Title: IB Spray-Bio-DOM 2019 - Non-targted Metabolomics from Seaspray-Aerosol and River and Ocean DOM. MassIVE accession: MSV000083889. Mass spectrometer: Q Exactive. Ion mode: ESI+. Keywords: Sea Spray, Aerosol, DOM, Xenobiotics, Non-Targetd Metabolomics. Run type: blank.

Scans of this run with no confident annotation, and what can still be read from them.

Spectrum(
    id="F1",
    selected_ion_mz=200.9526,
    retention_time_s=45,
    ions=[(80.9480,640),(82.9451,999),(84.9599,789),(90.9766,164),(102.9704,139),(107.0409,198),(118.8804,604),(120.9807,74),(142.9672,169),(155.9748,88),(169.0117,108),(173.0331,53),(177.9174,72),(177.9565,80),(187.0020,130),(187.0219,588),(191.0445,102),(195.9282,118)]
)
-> Reads as inorganic or metal-containing ion.

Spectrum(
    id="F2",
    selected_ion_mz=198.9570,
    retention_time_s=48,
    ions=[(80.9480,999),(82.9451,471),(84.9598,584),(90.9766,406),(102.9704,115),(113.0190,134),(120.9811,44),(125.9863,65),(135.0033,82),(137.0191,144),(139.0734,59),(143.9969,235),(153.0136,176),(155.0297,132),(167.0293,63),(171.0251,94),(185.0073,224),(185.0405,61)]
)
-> Reads as inorganic or metal-containing ion. A better scan would help confirm this.

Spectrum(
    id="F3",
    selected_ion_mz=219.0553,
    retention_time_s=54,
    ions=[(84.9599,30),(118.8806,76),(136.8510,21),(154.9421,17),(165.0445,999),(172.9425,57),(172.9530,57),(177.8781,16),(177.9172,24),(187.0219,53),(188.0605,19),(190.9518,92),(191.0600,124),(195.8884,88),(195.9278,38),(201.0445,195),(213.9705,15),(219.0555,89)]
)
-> Precursor loses H2O to 201.0445, CO to 191.0600. No formula scored well. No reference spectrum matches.
